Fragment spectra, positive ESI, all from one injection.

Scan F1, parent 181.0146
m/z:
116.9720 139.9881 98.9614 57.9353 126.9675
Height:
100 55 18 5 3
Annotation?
Likely inorganic or metal-containing ion. tR 10.8 min.

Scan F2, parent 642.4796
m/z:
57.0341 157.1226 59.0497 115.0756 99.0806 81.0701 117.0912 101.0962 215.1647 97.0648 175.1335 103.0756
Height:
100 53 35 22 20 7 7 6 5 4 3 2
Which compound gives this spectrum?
C32H68NO11+; most likely C32H64O11 as [M+NH4]+. No structure assigned. Likely class: Organooxygen compounds. tR 10.9 min.
Annotated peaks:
  57.0341 C3H5O+
  59.0497 C3H7O+
  81.0701 C6H9+
  99.0806 C6H11O+
  101.0962 C6H13O+
  115.0756 C6H11O2+
  117.0912 C6H13O2+
  157.1226 C9H17O2+
  215.1647 C12H23O3+
Candidates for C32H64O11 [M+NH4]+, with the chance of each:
  C=COC(C)COC(C)COC(C)COC(C)COC(C)COC(C)COC(C)COC(C)COC(C)COC(C)CO (0.16)
  C=CCOC(C)COC(C)COC(C)COC(C)COC(C)COC(C)COC(C)COC(C)COC(C)COCCO (in silico) (0.05)
  C=COCC(C)OCC(C)OCC(C)OCC(C)OCC(C)OCC(C)OCC(C)OCC(C)OCC(C)OCC(C)O (in silico) (0.04)
  not listed (0.75)

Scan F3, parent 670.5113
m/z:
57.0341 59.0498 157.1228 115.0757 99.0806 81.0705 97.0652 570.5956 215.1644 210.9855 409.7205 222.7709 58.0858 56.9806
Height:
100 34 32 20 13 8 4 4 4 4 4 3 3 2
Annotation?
C34H72NO11+; most likely C34H68O11 as [M+NH4]+. No structure assigned. Likely class: Organooxygen compounds. tR 10.9 min.
Annotated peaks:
  57.0341 C3H5O+
  59.0498 C3H7O+
  81.0705 C6H9+
  97.0652 C6H9O+
  99.0806 C6H11O+
  115.0757 C6H11O2+
  157.1228 C9H17O2+
  215.1644 C12H23O3+

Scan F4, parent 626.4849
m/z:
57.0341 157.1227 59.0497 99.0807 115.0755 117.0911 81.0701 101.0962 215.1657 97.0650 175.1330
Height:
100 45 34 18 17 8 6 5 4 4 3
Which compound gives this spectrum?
Tentative composition C32H68NO10+. Likely class: Organooxygen compounds. tR 10.9 min.
Annotated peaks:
  57.0341 C3H5O+
  59.0497 C3H7O+
  81.0701 C6H9+
  99.0807 C6H11O+
  101.0962 C6H13O+
  115.0755 C6H11O2+
  117.0911 C6H13O2+
  157.1227 C9H17O2+
Candidates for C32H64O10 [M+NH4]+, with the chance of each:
  C=CCOC(C)COC(C)COC(C)COC(C)COC(C)COC(C)COC(C)COC(C)COC(C)COCC (in silico) (0.08)
  C=CCOCC(C)OCC(C)OCC(C)OCC(C)OCC(C)OCC(C)OCC(C)OCC(C)OCC(C)OCC (in silico) (0.04)
  not listed (0.88)

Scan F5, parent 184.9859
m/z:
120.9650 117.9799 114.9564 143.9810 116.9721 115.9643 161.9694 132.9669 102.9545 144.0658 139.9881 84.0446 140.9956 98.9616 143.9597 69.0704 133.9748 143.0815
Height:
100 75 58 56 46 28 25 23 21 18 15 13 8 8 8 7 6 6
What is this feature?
Likely inorganic or metal-containing ion. tR 10.9 min.

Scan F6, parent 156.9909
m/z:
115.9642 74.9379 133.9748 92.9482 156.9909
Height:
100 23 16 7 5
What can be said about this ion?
Likely inorganic or metal-containing ion. tR 10.9 min.

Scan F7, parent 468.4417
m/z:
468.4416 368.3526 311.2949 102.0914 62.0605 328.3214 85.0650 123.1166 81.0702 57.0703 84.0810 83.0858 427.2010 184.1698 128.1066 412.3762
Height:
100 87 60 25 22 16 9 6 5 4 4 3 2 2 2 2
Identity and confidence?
Likely CCCCCCCCCCCCCCCCCC(=O)OCCN1C(C)(C)CC(O)CC1(C)C or a close isomer (C29H57NO3, [M+H]+). Likely class: Fatty Acyls. tR 10.9 min.
Annotated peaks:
  57.0703 C4H9+
  62.0605 C2H8NO+
  81.0702 C6H9+
  84.0810 C5H10N+
  85.0650 C5H9O+
  102.0914 C5H12NO+
  123.1166 C9H15+
  311.2949 C20H39O2+
  328.3214 C20H42NO2+
  368.3526 C23H46NO2+
  468.4416 C29H58NO3+ (precursor)
Candidates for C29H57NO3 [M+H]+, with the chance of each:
  CCCCCCCCCCCCCCCCCC(=O)OCCN1C(C)(C)CC(O)CC1(C)C (0.72)
  not listed (0.28)

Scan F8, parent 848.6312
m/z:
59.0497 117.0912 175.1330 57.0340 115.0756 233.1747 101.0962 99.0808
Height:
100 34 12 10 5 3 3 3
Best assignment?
Likely CC(O)COC(C)COC(C)COC(C)COC(C)COC(C)COC(C)COC(C)COC(C)COC(C)COC(C)COC(C)COC(C)COC(C)CO (C42H86O15, [M+NH4]+). Likely class: Organooxygen compounds. tR 11.0 min.
Annotated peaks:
  57.0340 C3H5O+
  59.0497 C3H7O+
  115.0756 C6H11O2+
  117.0912 C6H13O2+
  175.1330 C9H19O3+
Candidates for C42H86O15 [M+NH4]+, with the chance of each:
  CC(O)COC(C)COC(C)COC(C)COC(C)COC(C)COC(C)COC(C)COC(C)COC(C)COC(C)COC(C)COC(C)COC(C)CO (0.80)
  not listed (0.20)

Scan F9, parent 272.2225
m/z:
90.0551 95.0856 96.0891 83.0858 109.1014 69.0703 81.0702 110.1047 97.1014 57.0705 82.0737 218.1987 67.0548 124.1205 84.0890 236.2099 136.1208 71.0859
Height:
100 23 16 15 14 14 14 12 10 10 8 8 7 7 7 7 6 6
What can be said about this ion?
A weak lead: FA 12:0 amide of alanine, C15H29NO3, [M+H]+. tR 11.0 min.
Annotated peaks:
  57.0705 C4H9+
  67.0548 C5H7+
  69.0703 C5H9+
  71.0859 C5H11+
  81.0702 C6H9+
  83.0858 C6H11+
  90.0551 C3H8NO2+
  95.0856 C7H11+
  97.1014 C7H13+
  109.1014 C8H13+

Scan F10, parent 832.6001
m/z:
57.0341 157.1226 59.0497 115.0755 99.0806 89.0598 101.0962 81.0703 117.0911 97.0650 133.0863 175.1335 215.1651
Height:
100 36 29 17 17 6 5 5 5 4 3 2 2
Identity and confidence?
Fragments with one fitting formula: 157.1226 C9H17O2+, 117.0911 C6H13O2+, 115.0755 C6H11O2+, 101.0962 C6H13O+, 99.0806 C6H11O+, 89.0598 C4H9O2+, 81.0703 C6H9+, 59.0497 C3H7O+, 57.0341 C3H5O+. tR 11.0 min.

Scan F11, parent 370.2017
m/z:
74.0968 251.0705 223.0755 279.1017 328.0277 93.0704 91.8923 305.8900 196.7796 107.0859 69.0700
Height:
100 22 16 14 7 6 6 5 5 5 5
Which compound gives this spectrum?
Tentative composition C22H28NO4+. This ion alone may not settle the call. tR 11.0 min.
Annotated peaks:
  69.0700 C5H9+
  74.0968 C4H12N+
  93.0704 C7H9+
  107.0859 C8H11+
  223.0755 C15H11O2+

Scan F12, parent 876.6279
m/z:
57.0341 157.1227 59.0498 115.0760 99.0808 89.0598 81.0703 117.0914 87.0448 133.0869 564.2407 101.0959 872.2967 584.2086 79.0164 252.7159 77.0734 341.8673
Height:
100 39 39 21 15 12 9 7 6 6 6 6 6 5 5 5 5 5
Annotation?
Fragments with one fitting formula: 157.1227 C9H17O2+, 117.0914 C6H13O2+, 115.0760 C6H11O2+, 101.0959 C6H13O+, 99.0808 C6H11O+, 89.0598 C4H9O2+, 87.0448 C4H7O2+, 81.0703 C6H9+, 59.0498 C3H7O+, 57.0341 C3H5O+. tR 11.0 min.

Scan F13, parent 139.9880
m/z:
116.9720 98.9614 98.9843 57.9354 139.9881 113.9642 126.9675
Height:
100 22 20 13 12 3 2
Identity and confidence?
Likely inorganic or metal-containing ion. tR 11.0 min.

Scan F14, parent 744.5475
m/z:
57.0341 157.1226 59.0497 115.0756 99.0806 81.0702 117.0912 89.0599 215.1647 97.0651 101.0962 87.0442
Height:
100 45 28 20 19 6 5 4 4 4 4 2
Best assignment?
Tentative composition C37H78NO13+. tR 11.0 min.
Annotated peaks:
  57.0341 C3H5O+
  59.0497 C3H7O+
  81.0702 C6H9+
  89.0599 C4H9O2+
  97.0651 C6H9O+
  99.0806 C6H11O+
  101.0962 C6H13O+
  115.0756 C6H11O2+
  117.0912 C6H13O2+
  157.1226 C9H17O2+
  215.1647 C12H23O3+

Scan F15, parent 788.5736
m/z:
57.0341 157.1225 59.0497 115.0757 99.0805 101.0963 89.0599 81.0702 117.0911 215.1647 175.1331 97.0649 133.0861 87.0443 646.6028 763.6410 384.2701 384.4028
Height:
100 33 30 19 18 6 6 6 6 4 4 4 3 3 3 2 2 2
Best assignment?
C39H82NO14+; most likely C39H78O14 as [M+NH4]+. No structure assigned. tR 11.0 min.
Annotated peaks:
  57.0341 C3H5O+
  59.0497 C3H7O+
  81.0702 C6H9+
  89.0599 C4H9O2+
  99.0805 C6H11O+
  101.0963 C6H13O+
  115.0757 C6H11O2+
  117.0911 C6H13O2+
  157.1225 C9H17O2+
  215.1647 C12H23O3+
Candidates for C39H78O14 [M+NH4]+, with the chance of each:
  CC(O)COC(C)COC(C)COC(C)COC(C)COC(C)COC(C)COC(C)COC(C)COC(C)COC(C)COC(C)COCC1CO1 (in silico) (0.05)
  CC(CO)OCC(C)OCC(C)OCC(C)OCC(C)OCC(C)OCC(C)OCC(C)OCC(C)OCC(C)OCC(C)OCC(C)OCC1CO1 (in silico) (0.04)
  C=CCOC(C)COC(C)COC(C)COC(C)COC(C)COC(C)COC(C)COC(C)COC(C)COC(C)COC(C)COC(CO)CO (in silico) (0.04)
  not listed (0.87)

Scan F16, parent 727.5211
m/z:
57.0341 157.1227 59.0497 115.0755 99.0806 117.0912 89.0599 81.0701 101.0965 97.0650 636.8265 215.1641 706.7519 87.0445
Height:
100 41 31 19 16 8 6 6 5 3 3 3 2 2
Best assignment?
Candidate ion formulas, none certain: C37H75O13+ (91% of fragment height); C50H67N2O2+ (88% of fragment height). Top candidate: [M+H]+ of C37H74O13. Under C37H75O13+: fragments: 157.1227 C9H17O2+, 117.0912 C6H13O2+, 115.0755 C6H11O2+, 101.0965 C6H13O+, 99.0806 C6H11O+, 89.0599 C4H9O2+, 81.0701 C6H9+, 59.0497 C3H7O+, 57.0341 C3H5O+. tR 11.0 min.

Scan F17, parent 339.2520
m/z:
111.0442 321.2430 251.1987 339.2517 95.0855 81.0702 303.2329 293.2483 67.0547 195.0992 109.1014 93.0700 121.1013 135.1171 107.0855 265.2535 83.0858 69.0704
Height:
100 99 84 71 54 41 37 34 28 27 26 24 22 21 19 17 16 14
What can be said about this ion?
Tentative composition C18H36NaO4+. This ion alone may not settle the call. tR 11.1 min.
Annotated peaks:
  67.0547 C5H7+
  69.0704 C5H9+
  81.0702 C6H9+
  83.0858 C6H11+
  93.0700 C7H9+
  95.0855 C7H11+
  107.0855 C8H11+
  109.1014 C8H13+
  111.0442 C6H7O2+
  121.1013 C9H13+
  135.1171 C10H15+
  195.0992 C9H16NaO3+
  251.1987 C14H28NaO2+ loss of C4H8O2
  265.2535 C18H33O+ loss of H3NaO3
  339.2517 C18H36NaO4+ (precursor)

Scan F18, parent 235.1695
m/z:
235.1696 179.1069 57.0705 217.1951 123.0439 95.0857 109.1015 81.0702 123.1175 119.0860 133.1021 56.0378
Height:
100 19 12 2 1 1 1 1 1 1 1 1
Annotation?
Likely 3,5-Ditert-butyl-4-hydroxybenzaldehyde, CC(C)(C)c1cc(C=O)cc(C(C)(C)C)c1O (C15H22O2, [M+H]+). tR 11.1 min.
Annotated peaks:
  57.0705 C4H9+ from *C(C)(C)C
  81.0702 C6H9+
  95.0857 C7H11+
  109.1015 C8H13+
  119.0860 C9H11+
  123.0439 C7H7O2+
  123.1175 C9H15+
  179.1069 C11H15O2+ from *c1cc(C=O)cc(C(C)(C)C)c1O
  235.1696 C15H23O2+ (precursor)
Candidates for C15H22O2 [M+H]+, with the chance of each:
  3,5-Ditert-butyl-4-hydroxybenzaldehyde, CC(C)(C)c1cc(C=O)cc(C(C)(C)C)c1O (0.87)
  3,5-Di-tert-butylsalicylaldehyde, CC(C)(C)c1cc(C=O)c(O)c(C(C)(C)C)c1 (0.06)
  not listed (0.07)

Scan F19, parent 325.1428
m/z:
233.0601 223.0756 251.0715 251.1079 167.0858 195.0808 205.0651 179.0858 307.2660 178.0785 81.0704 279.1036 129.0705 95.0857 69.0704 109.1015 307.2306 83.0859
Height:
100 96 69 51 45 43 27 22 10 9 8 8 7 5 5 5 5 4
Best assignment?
C20H21O4+; most likely C20H20O4 as [M+H]+. No structure assigned. tR 11.1 min.
Annotated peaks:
  69.0704 C5H9+
  81.0704 C6H9+
  83.0859 C6H11+
  95.0857 C7H11+
  109.1015 C8H13+
  129.0705 C10H9+
  167.0858 C13H11+
  179.0858 C14H11+
  195.0808 C14H11O+
  205.0651 C15H9O+
  223.0756 C15H11O2+
  251.0715 C16H11O3+ loss of C4H10O
  251.1079 C17H15O2+ loss of C3H6O2
Candidates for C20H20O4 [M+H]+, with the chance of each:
  diethyl (E)-2,3-diphenylbut-2-enedioate, CCOC(=O)C(=C(C(=O)OCC)c1ccccc1)c1ccccc1 (0.34)
  not listed (0.66)

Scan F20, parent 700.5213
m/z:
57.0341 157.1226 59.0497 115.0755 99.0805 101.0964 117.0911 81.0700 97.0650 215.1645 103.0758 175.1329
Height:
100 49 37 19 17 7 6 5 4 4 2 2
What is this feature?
C35H74NO12+; most likely C35H70O12 as [M+NH4]+. No structure assigned. Likely class: Organooxygen compounds. tR 11.1 min.
Annotated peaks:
  57.0341 C3H5O+
  59.0497 C3H7O+
  81.0700 C6H9+
  99.0805 C6H11O+
  101.0964 C6H13O+
  115.0755 C6H11O2+
  117.0911 C6H13O2+
  157.1226 C9H17O2+

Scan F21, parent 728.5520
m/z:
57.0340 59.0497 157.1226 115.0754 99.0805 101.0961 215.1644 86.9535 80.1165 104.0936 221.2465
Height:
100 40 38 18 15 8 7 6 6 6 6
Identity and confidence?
Candidate ion formulas, none certain: C37H78NO12+ (79% of fragment height). Top candidate: [M+NH4]+ of C37H74O12. Under C37H78NO12+: fragment formulas: 215.1644 C12H23O3+, 157.1226 C9H17O2+, 115.0754 C6H11O2+, 101.0961 C6H13O+, 99.0805 C6H11O+, 59.0497 C3H7O+, 57.0340 C3H5O+. tR 11.1 min.

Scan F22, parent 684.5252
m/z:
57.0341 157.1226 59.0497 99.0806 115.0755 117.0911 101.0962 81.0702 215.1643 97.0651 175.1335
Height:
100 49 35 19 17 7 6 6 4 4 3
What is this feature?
C35H74NO11+; most likely C35H70O11 as [M+NH4]+. No structure assigned. tR 11.1 min.
Annotated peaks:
  57.0341 C3H5O+
  59.0497 C3H7O+
  81.0702 C6H9+
  99.0806 C6H11O+
  101.0962 C6H13O+
  115.0755 C6H11O2+
  117.0911 C6H13O2+
  157.1226 C9H17O2+
  215.1643 C12H23O3+

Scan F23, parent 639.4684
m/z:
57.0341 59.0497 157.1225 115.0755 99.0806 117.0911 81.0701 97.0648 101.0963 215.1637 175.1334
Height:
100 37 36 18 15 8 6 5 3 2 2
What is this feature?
Tentative composition C33H67O11+. Likely class: Organooxygen compounds. tR 11.1 min.
Annotated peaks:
  57.0341 C3H5O+
  59.0497 C3H7O+
  81.0701 C6H9+
  97.0648 C6H9O+
  99.0806 C6H11O+
  115.0755 C6H11O2+
  117.0911 C6H13O2+
  157.1225 C9H17O2+
Candidates, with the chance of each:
  PPG (11), CC(O)COC(C)COC(C)COC(C)COC(C)COC(C)COC(C)COC(C)COC(C)COC(C)COC(C)CO as [M+H-H2O]+ (0.08)
  C=CCOCC(C)OCC(C)OCC(C)OCC(C)OCC(C)OCC(C)OCC(C)OCC(C)OCC(C)OCC(C)O as [M+H]+ (in silico) (0.06)
  C=CCOC(C)COC(C)COC(C)COC(C)COC(C)COC(C)COC(C)COC(C)COC(C)COC(C)CO as [M+H]+ (in silico) (0.06)
  not listed (0.80)

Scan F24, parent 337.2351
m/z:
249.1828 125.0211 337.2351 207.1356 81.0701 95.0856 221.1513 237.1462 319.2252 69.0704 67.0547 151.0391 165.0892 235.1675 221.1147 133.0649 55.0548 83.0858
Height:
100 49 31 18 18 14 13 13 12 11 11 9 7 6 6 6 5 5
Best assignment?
C18H34NaO4+; most likely C18H34O4 as [M+Na]+. No structure assigned. This ion alone may not settle the call. tR 11.2 min.
Annotated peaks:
  55.0548 C4H7+
  67.0547 C5H7+
  69.0704 C5H9+
  81.0701 C6H9+
  83.0858 C6H11+
  95.0856 C7H11+
  125.0211 C4H6NaO3+
  133.0649 C9H9O+
  165.0892 C8H14NaO2+
  207.1356 C11H20NaO2+
  221.1147 C11H18NaO3+
  221.1513 C12H22NaO2+
  235.1675 C13H24NaO2+
  237.1462 C12H22NaO3+
  249.1828 C14H26NaO2+ loss of C4H8O2
  319.2252 C18H32NaO3+ loss of H2O
  337.2351 C18H34NaO4+ (precursor)

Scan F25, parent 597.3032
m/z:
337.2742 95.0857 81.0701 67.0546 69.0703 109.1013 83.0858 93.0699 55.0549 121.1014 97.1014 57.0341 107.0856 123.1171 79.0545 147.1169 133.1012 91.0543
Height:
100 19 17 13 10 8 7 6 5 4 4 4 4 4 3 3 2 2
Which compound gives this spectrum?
Likely the lipid LPI 18:2 (C27H49O12P, [M+H]+). tR 11.2 min.
Annotated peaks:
  55.0549 C4H7+
  67.0546 C5H7+
  69.0703 C5H9+
  81.0701 C6H9+
  83.0858 C6H11+
  93.0699 C7H9+
  95.0857 C7H11+
  109.1013 C8H13+
  337.2742 C21H37O3+

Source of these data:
Acquired on: Q Exactive
Sample: extract: methanol-water 1:1; material: Buns; method: reverse phase C18, positive ESI, Q Exactive
Data set: Burger ingredients common human diet
Tags: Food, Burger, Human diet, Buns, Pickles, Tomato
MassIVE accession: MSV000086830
